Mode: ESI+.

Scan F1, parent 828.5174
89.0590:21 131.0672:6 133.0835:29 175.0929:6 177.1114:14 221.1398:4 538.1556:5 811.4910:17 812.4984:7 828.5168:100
Ion formula probably C36H78NO19+. Estimated probability 0.58. Retention 3.3 min.
Peak assignments: 89.0590: C4H9O2+ | 133.0835: C6H13O3+ | 177.1114: C8H17O4+ | 828.5168: precursor
Possible structures for C36H74O19 [M+NH4]+ (probability): OCCOCCOCCOCCOCCOCCOCCOCCOCCOCCOCCOCCOCCOCCOCCOCCOCCOCCO (0.43) | other (0.57)

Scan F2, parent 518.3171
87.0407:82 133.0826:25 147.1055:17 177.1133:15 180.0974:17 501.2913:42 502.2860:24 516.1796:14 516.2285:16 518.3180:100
Ion formula probably C22H48NO12+. A better scan would help confirm this. Retention 3.1 min.

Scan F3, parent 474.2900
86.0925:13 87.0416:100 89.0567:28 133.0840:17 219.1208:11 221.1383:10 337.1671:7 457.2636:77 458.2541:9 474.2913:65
Ion formula probably C20H44NO11+. This ion alone may not settle the call. Estimated probability 0.78. Retention 3.0 min.
Peak assignments: 87.0416: C4H7O2+ | 133.0840: C6H13O3+ | 219.1208: C10H19O5+ | 457.2636: C20H41O11+ (loss of NH3) | 458.2541: C19H40NO11+ (loss of CH4) | 474.2913: precursor

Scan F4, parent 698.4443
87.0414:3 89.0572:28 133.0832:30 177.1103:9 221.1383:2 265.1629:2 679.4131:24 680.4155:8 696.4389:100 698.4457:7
[M+NH4]+ of C30H62O16; best candidate, uncertain: HO-PEG15-OH, OCCOCCOCCOCCOCCOCCOCCOCCOCCOCCOCCOCCOCCOCCOCCO. What was isolated is the M+2 isotope of that ion. Estimated probability 0.60. Retention 3.1 min.

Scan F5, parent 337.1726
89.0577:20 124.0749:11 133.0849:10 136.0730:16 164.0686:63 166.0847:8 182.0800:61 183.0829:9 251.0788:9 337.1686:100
C17H25N2O5+; most likely C17H24N2O5 as [M+H]+. No structure assigned. A better scan would help confirm this. Estimated probability 0.74. Retention 3.1 min.
Peak assignments: 124.0749: C7H10NO+ | 136.0730: C8H10NO+ | 164.0686: C9H10NO2+ (loss of C8H15NO3) | 166.0847: C9H12NO2+ (loss of C8H13NO3) | 182.0800: C9H12NO3+ (loss of C8H13NO2) | 337.1686: precursor

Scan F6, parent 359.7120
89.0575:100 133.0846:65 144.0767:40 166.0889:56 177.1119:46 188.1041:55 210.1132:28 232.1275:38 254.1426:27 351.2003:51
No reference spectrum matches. Formula: undetermined. Fragments with one fitting formula: 89.0575 C4H9O2+. Possible markers: 89.0575 (polyethylene glycol unit). Retention 3.1 min.

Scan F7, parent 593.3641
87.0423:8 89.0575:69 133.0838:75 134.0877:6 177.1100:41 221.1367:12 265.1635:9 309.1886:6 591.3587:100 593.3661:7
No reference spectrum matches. Formula: undetermined. Fragments with one fitting formula: 89.0575 C4H9O2+, 87.0423 C4H7O2+. Possible markers: 89.0575 (polyethylene glycol unit). Retention 2.9 min.

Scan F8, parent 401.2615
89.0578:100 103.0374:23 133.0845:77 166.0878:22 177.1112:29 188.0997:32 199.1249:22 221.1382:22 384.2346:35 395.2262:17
Ion formula probably C20H37N2O6+. A better scan would help confirm this. Estimated probability 0.70. Retention 3.2 min.
Peak assignments: 89.0578: C4H9O2+ | 103.0374: C4H7O3+ | 133.0845: C6H13O3+ | 177.1112: C8H17O4+ | 384.2346: C20H34NO6+ (loss of NH3)

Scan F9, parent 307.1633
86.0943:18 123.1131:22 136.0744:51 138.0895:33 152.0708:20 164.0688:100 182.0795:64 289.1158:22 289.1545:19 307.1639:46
Ion formula probably C16H23N2O4+. Estimated probability 0.57. Retention 2.9 min.
Peak assignments: 86.0943: C5H12N+ | 136.0744: C8H10NO+ (loss of C8H13NO3) | 138.0895: C8H12NO+ (loss of C8H11NO3) | 152.0708: C8H10NO2+ (loss of C8H13NO2) | 164.0688: C9H10NO2+ (loss of C7H13NO2) | 182.0795: C9H12NO3+ (loss of C7H11NO) | 289.1545: C16H21N2O3+ (loss of H2O) | 307.1639: precursor

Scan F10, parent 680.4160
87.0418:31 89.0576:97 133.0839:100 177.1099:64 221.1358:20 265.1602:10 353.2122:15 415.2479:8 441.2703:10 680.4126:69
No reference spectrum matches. Candidate ion formulas, none certain: C33H62NO13+, score 0.09. Fragments with one fitting formula: 89.0576 C4H9O2+, 87.0418 C4H7O2+. Possible markers: 89.0576 (polyethylene glycol unit). Retention 3.1 min.

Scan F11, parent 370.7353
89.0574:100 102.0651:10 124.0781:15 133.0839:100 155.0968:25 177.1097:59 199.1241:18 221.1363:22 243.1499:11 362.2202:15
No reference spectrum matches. Formula: undetermined. Fragments with one fitting formula: 89.0574 C4H9O2+. Possible markers: 89.0574 (polyethylene glycol unit). Retention 3.1 min.

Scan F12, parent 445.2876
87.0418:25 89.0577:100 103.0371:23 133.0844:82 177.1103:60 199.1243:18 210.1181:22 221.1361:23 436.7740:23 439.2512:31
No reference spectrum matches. Formula: undetermined. Fragments with one fitting formula: 103.0371 C4H7O3+, 89.0577 C4H9O2+, 87.0418 C4H7O2+. Possible markers: 89.0577 (polyethylene glycol unit). Retention 3.3 min.

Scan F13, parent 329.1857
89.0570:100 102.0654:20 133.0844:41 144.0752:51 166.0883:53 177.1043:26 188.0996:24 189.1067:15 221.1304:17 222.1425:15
Ion formula probably C19H25N2O3+. A better scan would help confirm this. Much of the strong signal is not assigned to this ion. Retention 3.1 min.

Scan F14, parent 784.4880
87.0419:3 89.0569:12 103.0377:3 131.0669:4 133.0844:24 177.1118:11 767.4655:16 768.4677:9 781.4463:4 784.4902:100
Ion formula probably C34H74NO18+. A better scan would help confirm this. Retention 3.2 min.

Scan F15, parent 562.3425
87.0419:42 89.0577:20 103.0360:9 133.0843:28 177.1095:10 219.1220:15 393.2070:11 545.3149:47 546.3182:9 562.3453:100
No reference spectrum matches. Candidate ion formulas, none certain: C28H49N3NaO7+, score 0.09. Neutral losses: NH3 to 545.3149. Fragments with one fitting formula: 89.0577 C4H9O2+, 87.0419 C4H7O2+. Possible markers: 89.0577 (polyethylene glycol unit). Retention 3.2 min.

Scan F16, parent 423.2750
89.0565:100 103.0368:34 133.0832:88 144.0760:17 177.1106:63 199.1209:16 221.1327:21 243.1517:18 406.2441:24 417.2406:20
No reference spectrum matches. Formula: undetermined. Neutral losses: NH3 to 406.2441. Fragments with one fitting formula: 103.0368 C4H7O3+. Retention 3.3 min.

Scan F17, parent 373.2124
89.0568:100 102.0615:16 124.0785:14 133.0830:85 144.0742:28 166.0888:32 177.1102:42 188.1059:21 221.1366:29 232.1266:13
Probably not a sample metabolite as such: magnesium adduct ion, MgC11H33N4O8+. Estimated probability 0.58. Retention 3.2 min.

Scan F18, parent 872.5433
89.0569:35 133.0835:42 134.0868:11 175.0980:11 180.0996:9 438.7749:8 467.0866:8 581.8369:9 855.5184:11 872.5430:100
Ion formula probably C38H82NO20+. A better scan would help confirm this. Retention 3.3 min.

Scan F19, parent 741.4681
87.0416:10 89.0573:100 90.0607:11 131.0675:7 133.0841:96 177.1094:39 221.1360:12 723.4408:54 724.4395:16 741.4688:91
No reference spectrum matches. Formula: undetermined. Neutral losses: NH3 to 724.4395. Fragments with one fitting formula: 89.0573 C4H9O2+, 87.0416 C4H7O2+. Possible markers: 89.0573 (polyethylene glycol unit). Retention 3.2 min.

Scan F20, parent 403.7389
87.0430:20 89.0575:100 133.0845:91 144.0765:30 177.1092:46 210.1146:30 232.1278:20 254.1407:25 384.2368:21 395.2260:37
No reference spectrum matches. Formula: undetermined. Fragments with one fitting formula: 89.0575 C4H9O2+, 87.0430 C4H7O2+. Possible markers: 89.0575 (polyethylene glycol unit). Retention 3.2 min.

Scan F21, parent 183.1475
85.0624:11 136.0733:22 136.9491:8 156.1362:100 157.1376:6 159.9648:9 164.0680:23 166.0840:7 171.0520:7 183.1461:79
C10H19N2O+; most likely C10H18N2O as [M+H]+. No structure assigned. A better scan would help confirm this. Estimated probability 0.91. Retention 3.3 min.
Peak assignments: 85.0624: C5H9O+ (loss of C5H10N2) | 156.1362: C9H18NO+ (loss of HCN) | 183.1461: precursor

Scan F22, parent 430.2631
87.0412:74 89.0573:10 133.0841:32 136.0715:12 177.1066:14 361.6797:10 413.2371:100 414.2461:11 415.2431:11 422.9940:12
Ion formula probably C18H40NO10+. This ion alone may not settle the call. Estimated probability 0.84. Retention 2.9 min.
Peak assignments: 89.0573: C4H9O2+ | 133.0841: C6H13O3+ | 413.2371: C18H37O10+ (loss of NH3)

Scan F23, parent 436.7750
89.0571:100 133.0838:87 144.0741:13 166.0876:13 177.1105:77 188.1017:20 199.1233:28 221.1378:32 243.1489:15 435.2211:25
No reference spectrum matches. Formula: undetermined. Fragments with one fitting formula: 144.0741 C5H10N3O2+. Retention 3.3 min.

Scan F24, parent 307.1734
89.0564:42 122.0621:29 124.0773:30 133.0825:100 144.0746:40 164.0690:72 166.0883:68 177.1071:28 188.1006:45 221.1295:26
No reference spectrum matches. Formula: undetermined. Retention 2.9 min.

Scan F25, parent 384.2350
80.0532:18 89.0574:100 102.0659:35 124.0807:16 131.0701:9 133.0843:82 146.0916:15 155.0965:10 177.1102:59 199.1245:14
Ion formula probably C20H34NO6+. A better scan would help confirm this. Estimated probability 0.84. Retention 3.2 min.
Peak assignments: 89.0574: C4H9O2+ | 131.0701: C6H11O3+ | 133.0843: C6H13O3+ | 177.1102: C8H17O4+

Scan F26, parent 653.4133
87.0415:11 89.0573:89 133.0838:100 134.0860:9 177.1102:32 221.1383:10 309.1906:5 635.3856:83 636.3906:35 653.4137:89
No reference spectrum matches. Candidate ion formulas, none certain: C31H61N2O12+, score 0.08. Fragments with one fitting formula: 89.0573 C4H9O2+, 87.0415 C4H7O2+. Possible markers: 89.0573 (polyethylene glycol unit). Retention 3.1 min.

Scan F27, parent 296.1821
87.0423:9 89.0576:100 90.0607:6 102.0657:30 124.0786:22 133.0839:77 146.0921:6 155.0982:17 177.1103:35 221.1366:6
Ion formula probably C16H26NO4+. A better scan would help confirm this. Estimated probability 0.64. Retention 2.9 min.
Peak assignments: 87.0423: C4H7O2+

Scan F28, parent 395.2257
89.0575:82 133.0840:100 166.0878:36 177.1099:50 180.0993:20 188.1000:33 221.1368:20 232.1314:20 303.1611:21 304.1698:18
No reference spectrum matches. Formula: undetermined. Fragments with one fitting formula: 89.0575 C4H9O2+. Possible markers: 89.0575 (polyethylene glycol unit). Retention 3.2 min.

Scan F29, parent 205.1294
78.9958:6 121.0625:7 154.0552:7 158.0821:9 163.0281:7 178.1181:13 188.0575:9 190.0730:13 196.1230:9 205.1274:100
Ion formula probably C10H18N2NaO+. A better scan would help confirm this. Retention 3.3 min.

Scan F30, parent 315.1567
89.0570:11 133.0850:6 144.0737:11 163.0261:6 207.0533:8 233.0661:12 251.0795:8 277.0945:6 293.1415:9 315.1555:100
Ion formula probably C19H23O4+. A better scan would help confirm this. Retention 3.0 min.

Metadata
Organism or sample type: Homo sapiens
Instrument: maXis
Preparation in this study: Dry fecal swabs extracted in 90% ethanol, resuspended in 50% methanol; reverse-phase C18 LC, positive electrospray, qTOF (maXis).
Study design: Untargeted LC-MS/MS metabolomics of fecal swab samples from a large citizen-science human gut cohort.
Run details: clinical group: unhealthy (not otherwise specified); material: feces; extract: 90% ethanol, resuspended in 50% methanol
Dataset: AmericanGut3K dataset
Accession: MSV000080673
